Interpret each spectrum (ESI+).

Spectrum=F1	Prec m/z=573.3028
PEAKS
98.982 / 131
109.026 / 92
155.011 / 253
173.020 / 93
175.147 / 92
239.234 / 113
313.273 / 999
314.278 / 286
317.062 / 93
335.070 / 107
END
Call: Probably LPI 16:0, C25H49O12P, as [M+H]+. RT 8.9 min.
Fragment ions: 335.070: C9H20O11P+; 317.062: C9H18O10P+; 313.273: C19H37O3+; 175.147: C13H19+; 173.020: C3H10O6P+; 109.026: C6H5O2+; 98.982: H4O4P+

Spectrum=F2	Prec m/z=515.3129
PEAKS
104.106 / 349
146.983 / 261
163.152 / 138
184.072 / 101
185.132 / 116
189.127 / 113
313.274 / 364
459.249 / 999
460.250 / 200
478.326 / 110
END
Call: Ion formula probably C29H48KO5+. Another ion of the same compound would help confirm this. RT 9.2 min.
Fragment ions: 459.249: C25H40KO5+ (loss of C4H8); 313.274: C19H37O3+; 189.127: C13H17O+; 185.132: C14H17+; 146.983: C6H4KO2+

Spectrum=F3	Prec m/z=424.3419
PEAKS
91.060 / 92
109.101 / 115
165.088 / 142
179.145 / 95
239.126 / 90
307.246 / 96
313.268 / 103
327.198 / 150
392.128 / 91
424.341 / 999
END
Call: Ion formula probably C25H46NO4+. A better scan would help confirm this. RT 9.2 min.

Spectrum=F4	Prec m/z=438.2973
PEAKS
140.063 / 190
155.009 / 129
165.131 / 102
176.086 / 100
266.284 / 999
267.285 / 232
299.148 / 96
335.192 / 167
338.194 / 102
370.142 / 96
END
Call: Tentatively the lipid LPE O-16:1 (C21H44NO6P, [M+H]+). A better scan would help confirm this. RT 9.3 min.
Fragment ions: 266.284: C18H36N+; 155.009: C3H8O5P+

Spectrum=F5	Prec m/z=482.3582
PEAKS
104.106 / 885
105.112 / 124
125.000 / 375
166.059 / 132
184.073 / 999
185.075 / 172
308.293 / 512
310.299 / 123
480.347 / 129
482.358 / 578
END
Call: Probably LPC O-16:0, C24H52NO6P, as [M+H]+. A better scan would help confirm this. RT 9.4 min.
Fragment ions: 482.358: C24H53NO6P+ (precursor); 184.073: C5H15NO4P+; 125.000: C2H6O4P+; 104.106: C5H14NO+

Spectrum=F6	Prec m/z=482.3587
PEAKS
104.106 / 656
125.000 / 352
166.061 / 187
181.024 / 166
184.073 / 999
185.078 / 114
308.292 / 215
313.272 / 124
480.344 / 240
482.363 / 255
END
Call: Tentatively the lipid LPC O-16:0 (C24H52NO6P, [M+H]+). RT 9.4 min.
Fragment ions: 482.363: C24H53NO6P+ (precursor); 313.272: C19H37O3+; 184.073: C5H15NO4P+; 181.024: C5H10O5P+; 166.061: C5H13NO3P+; 125.000: C2H6O4P+; 104.106: C5H14NO+

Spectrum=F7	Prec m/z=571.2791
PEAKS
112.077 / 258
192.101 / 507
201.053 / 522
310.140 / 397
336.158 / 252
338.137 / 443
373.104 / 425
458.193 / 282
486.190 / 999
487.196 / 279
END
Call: Tentatively O=C(C1C=CC(c2ccc3c(c2)OCO3)C(C=Cc2ccc3c(c2)OCO3)C1C(=O)N1CCCCC1)N1CCCCC1 or a related isomer (C34H38N2O6, [M+H]+). Likely class: Benzodioxoles. RT 9.5 min.
Structure candidates for C34H38N2O6 [M+H]+, most likely first: O=C(C1C=CC(c2ccc3c(c2)OCO3)C(C=Cc2ccc3c(c2)OCO3)C1C(=O)N1CCCCC1)N1CCCCC1 (29%); O=C(C1C=CC(c2ccc3c(c2)OCO3)C(C(=O)N2CCCCC2)C1C=Cc1ccc2c(c1)OCO2)N1CCCCC1 (13%); Pipercyclobutanamide A(rel), O=C(C=CC1C(C=Cc2ccc3c(c2)OCO3)C(C(=O)N2CCCCC2)C1c1ccc2c(c1)OCO2)N1CCCCC1 (5%); O=C(C=CC1C(c2ccc3c(c2)OCO3)C=CC(C(=O)N2CCCCC2)C1c1ccc2c(c1)OCO2)N1CCCCC1 (5%); O=C(C1C(C=Cc2ccc3c(c2)OCO3)C(C=Cc2ccc3c(c2)OCO3)C1C(=O)N1CCCCC1)N1CCCCC1 (3%); something else (45%)
Fragment ions: 486.190: C29H28NO6+ (loss of C5H11N); 458.193: C28H28NO5+; 373.104: C23H17O5+; 338.137: C20H20NO4+; 336.158: C21H22NO3+; 201.053: C12H9O3+; 192.101: C11H14NO2+; 112.077: C6H10NO+

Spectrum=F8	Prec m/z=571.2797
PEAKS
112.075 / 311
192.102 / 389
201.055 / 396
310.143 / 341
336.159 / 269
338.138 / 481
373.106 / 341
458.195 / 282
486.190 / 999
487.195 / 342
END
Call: Tentatively O=C(C1C=CC(c2ccc3c(c2)OCO3)C(C=Cc2ccc3c(c2)OCO3)C1C(=O)N1CCCCC1)N1CCCCC1 or a related isomer (C34H38N2O6, [M+H]+). Likely class: Benzodioxoles. RT 9.5 min.
Structure candidates for C34H38N2O6 [M+H]+, most likely first: O=C(C1C=CC(c2ccc3c(c2)OCO3)C(C=Cc2ccc3c(c2)OCO3)C1C(=O)N1CCCCC1)N1CCCCC1 (29%); O=C(C1C=CC(c2ccc3c(c2)OCO3)C(C(=O)N2CCCCC2)C1C=Cc1ccc2c(c1)OCO2)N1CCCCC1 (13%); Pipercyclobutanamide A(rel), O=C(C=CC1C(C=Cc2ccc3c(c2)OCO3)C(C(=O)N2CCCCC2)C1c1ccc2c(c1)OCO2)N1CCCCC1 (5%); O=C(C=CC1C(c2ccc3c(c2)OCO3)C=CC(C(=O)N2CCCCC2)C1c1ccc2c(c1)OCO2)N1CCCCC1 (5%); O=C(C1C(C=Cc2ccc3c(c2)OCO3)C(C=Cc2ccc3c(c2)OCO3)C1C(=O)N1CCCCC1)N1CCCCC1 (3%); something else (45%)
Fragment ions: 486.190: C29H28NO6+ (loss of C5H11N); 458.195: C28H28NO5+; 373.106: C23H17O5+; 338.138: C20H20NO4+; 336.159: C21H22NO3+; 310.143: C19H20NO3+; 201.055: C12H9O3+; 192.102: C11H14NO2+; 112.075: C6H10NO+

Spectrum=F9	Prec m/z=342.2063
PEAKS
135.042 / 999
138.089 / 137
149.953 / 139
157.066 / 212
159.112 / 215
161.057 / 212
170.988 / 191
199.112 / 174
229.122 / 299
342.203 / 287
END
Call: Ion formula probably C21H28NO3+. Some main peaks are unassigned, so the spectrum may be mixed. RT 9.5 min.

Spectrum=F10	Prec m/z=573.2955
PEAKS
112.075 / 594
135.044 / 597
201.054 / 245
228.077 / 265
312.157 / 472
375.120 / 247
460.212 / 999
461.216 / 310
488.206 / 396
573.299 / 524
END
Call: Ion formula probably C34H41N2O6+. RT 9.7 min.
Structure candidates for C34H40N2O6 [M+H]+, most likely first: O=C(C1C=CC(c2ccc3c(c2)OCO3)C(C(=O)N2CCCCC2)C1CCc1ccc2c(c1)OCO2)N1CCCCC1 (22%); O=C(C=CC1C(CCc2ccc3c(c2)OCO3)C(C(=O)N2CCCCC2)C1c1ccc2c(c1)OCO2)N1CCCCC1 (6%); something else (72%)
Fragment ions: 573.299: C34H41N2O6+ (precursor); 488.206: C29H30NO6+ (loss of C5H11N); 460.212: C28H30NO5+; 375.120: C23H19O5+; 312.157: C19H22NO3+; 201.054: C12H9O3+; 135.044: C8H7O2+; 112.075: C6H10NO+

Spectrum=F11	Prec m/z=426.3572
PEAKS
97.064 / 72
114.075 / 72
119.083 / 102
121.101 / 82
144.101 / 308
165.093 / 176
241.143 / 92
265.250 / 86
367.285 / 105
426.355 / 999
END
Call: Composition C25H48NO4+; not identified further. A better scan would help confirm this. RT 9.8 min.

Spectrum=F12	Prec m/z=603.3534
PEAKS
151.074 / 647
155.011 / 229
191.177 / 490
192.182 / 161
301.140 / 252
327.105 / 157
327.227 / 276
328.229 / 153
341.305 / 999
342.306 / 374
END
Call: No confident formula. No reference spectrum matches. RT 10.0 min.

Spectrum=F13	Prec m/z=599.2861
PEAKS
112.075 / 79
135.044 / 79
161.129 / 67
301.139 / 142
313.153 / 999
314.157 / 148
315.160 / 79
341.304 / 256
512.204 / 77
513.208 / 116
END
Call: Ion C34H39N4O6+, likely [M+H]+ of C34H38N4O6; structure open. Likely class: Tetrapyrroles and derivatives. A better scan would help confirm this. RT 10.2 min.
Structure candidates for C34H38N4O6 [M+H]+, most likely first: C=CC1=C(C)C(=Cc2[nH]c(Cc3[nH]c(C=C4NC(=O)C(C)=C4C=C)c(C)c3CCC(=O)O)c(CCC(=O)OC)c2C)NC1=O (6%); C=CC1=C(C)C(=O)NC1=Cc1[nH]c(C(C)c2[nH]c(C=C3NC(=O)C(C)=C3C=C)c(C)c2CCC(=O)O)c(CCC(=O)O)c1C (5%); C=CC1=C(C)C(=O)NC1=Cc1[nH]c(Cc2[nH]c(C=C3NC(=O)C(C)=C3C=C)c(C)c2CCC(=O)OC)c(CCC(=O)O)c1C (4%); C=CC1=C(C)C(=Cc2[nH]c(Cc3[nH]c(C=C4NC(=O)C(C)=C4C=C)c(C)c3CCC(=O)OC)c(CCC(=O)O)c2C)NC1=O (4%); C=CC1=C(C)C(=Cc2[nH]c(C(C)c3[nH]c(C=C4NC(=O)C(C)=C4C=C)c(C)c3CCC(=O)O)c(CCC(=O)O)c2C)NC1=O (in silico) (3%); something else (78%)
Fragment ions: 513.208: C29H29N4O5+ (loss of C5H10O); 512.204: C31H30NO6+ (loss of C3H9N3); 161.129: C7H17N2O2+; 135.044: C8H7O2+; 112.075: C6H10NO+

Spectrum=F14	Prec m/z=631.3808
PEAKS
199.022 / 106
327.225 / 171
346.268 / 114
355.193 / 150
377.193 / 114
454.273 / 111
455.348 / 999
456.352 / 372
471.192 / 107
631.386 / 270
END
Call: Ion formula probably C34H56NaO9+. RT 10.3 min.
Fragment ions: 631.386: C34H56NaO9+ (precursor); 455.348: C28H48NaO3+; 355.193: C15H31O9+; 327.225: C20H32NaO2+

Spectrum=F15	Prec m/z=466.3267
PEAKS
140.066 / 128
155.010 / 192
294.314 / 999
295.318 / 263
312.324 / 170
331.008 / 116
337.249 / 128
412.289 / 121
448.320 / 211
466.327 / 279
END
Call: Ion formula probably C23H49NO6P+. Likely class: Glycerophospholipids. RT 10.3 min.
Fragment ions: 466.327: C23H49NO6P+ (precursor); 448.320: C23H47NO5P+ (loss of H2O); 337.249: C17H38O4P+; 312.324: C20H42NO+; 294.314: C20H40N+; 155.010: C3H8O5P+

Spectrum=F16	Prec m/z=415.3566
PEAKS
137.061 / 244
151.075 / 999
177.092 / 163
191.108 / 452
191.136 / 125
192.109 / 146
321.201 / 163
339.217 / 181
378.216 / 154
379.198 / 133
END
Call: Ion formula probably C28H47O2+. Some main peaks are unassigned, so the spectrum may be mixed. RT 10.3 min.

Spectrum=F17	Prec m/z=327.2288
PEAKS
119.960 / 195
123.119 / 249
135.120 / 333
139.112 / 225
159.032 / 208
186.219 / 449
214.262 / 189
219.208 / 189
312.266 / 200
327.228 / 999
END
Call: Ion formula probably C20H32NaO2+. A better scan would help confirm this. Some main peaks are unassigned, so the spectrum may be mixed. RT 10.4 min.

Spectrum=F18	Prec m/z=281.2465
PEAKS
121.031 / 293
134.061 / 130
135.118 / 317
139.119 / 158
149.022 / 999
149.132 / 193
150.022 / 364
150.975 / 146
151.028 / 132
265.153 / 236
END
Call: Ion formula probably C18H33O2+. A better scan would help confirm this. Some main peaks are unassigned, so the spectrum may be mixed. RT 10.5 min.

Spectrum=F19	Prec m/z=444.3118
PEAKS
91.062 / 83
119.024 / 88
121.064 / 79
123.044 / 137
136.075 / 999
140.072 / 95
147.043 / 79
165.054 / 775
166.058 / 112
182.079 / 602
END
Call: Tentatively the lipid FA 18:2 amide of tyrosine (C27H41NO4, [M+H]+). RT 10.6 min.
Fragment ions: 182.079: C9H12NO3+; 165.054: C9H9O3+; 147.043: C9H7O2+; 140.072: C7H10NO2+; 136.075: C8H10NO+; 123.044: C7H7O2+; 121.064: C8H9O+

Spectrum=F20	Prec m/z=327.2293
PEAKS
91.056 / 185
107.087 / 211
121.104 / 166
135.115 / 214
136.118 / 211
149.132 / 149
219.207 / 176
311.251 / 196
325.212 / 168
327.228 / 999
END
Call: Composition C20H32NaO2+; not identified further. Another ion of the same compound would help confirm this. RT 10.6 min.

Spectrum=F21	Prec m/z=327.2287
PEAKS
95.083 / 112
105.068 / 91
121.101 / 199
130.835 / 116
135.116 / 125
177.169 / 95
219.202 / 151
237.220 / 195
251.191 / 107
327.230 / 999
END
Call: Ion formula probably C20H32NaO2+. Another ion of the same compound would help confirm this. RT 10.6 min.

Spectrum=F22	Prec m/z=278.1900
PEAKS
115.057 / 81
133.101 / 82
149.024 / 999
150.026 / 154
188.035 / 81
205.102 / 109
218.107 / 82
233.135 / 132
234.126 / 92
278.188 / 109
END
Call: Ion formula probably C20H24N+. A better scan would help confirm this. Some main peaks are unassigned, so the spectrum may be mixed. RT 10.7 min.

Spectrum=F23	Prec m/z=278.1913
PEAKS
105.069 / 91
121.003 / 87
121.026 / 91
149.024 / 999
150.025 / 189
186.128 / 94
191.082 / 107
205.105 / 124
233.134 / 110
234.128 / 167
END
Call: Ion formula probably C20H24N+. A better scan would help confirm this. Some main peaks are unassigned, so the spectrum may be mixed. RT 10.9 min.

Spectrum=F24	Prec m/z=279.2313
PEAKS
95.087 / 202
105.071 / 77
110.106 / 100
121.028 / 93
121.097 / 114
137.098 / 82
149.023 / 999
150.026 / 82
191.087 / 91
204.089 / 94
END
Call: Ion formula probably C18H31O2+. Some main peaks are unassigned, so the spectrum may be mixed. RT 11.1 min.

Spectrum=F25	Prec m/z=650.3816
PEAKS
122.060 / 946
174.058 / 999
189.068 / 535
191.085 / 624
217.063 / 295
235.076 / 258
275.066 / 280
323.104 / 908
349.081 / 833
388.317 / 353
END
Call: Ion formula probably C34H56N3O7S+. RT 11.3 min.
Fragment ions: 174.058: C7H12NO2S+; 122.060: C7H8NO+

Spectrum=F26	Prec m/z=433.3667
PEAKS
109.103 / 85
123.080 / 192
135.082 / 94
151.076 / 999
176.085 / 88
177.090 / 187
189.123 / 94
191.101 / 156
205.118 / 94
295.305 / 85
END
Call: Ion formula probably C28H49O3+. RT 11.5 min.
Structure candidates for C28H48O3 [M+H]+, most likely first: 13'-Hydroxy-gamma-tocopherol, Cc1c(O)cc2c(c1C)OC(C)(CCCC(C)CCCC(C)CCCC(C)CO)CC2 (18%); something else (82%)
Fragment ions: 177.090: C11H13O2+; 151.076: C9H11O2+; 123.080: C8H11O+

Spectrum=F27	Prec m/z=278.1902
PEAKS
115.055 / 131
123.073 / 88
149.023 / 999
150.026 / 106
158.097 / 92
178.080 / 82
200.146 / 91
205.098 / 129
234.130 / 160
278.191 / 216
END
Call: Ion formula probably C20H24N+. A better scan would help confirm this. Some main peaks are unassigned, so the spectrum may be mixed. RT 12.1 min.

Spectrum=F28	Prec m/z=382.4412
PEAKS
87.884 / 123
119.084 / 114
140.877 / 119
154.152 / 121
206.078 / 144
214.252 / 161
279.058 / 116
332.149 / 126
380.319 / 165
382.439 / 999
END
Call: Ion formula probably C26H56N+. A better scan would help confirm this. Some main peaks are unassigned, so the spectrum may be mixed. RT 12.1 min.

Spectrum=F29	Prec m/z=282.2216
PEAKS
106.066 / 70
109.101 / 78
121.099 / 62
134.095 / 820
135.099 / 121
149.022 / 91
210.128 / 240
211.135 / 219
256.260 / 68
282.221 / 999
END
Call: Ion C20H28N+, likely [M+H]+ of C20H27N; structure open. RT 12.2 min.
Structure candidates for C20H27N [M+H]+, most likely first: DBDPA, CC(C)(C)c1ccc(Nc2ccc(C(C)(C)C)cc2)cc1 (34%); N-phenyl-4-(2,4,4-trimethylpentan-2-yl)aniline, CC(C)(C)CC(C)(C)c1ccc(Nc2ccccc2)cc1 (22%); something else (44%)
Fragment ions: 282.221: C20H28N+ (precursor); 210.128: C15H16N+ (loss of C5H12); 134.095: C9H12N+; 121.099: C9H13+; 109.101: C8H13+; 106.066: C7H8N+

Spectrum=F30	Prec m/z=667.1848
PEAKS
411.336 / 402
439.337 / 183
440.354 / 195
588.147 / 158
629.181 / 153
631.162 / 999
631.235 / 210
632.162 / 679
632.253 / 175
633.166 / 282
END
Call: Losses from the precursor: 2 H2O to 631.162. No confident formula. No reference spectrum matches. RT 13.0 min.

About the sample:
Listed for the study as a whole: Homo sapiens, Rattus norvegicus
Instrument: maXis
Preparation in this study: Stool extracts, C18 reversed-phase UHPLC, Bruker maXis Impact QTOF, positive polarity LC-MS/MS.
This injection: material: stool; method: C18 RP-UHPLC, positive mode, Bruker maXis Impact
Project: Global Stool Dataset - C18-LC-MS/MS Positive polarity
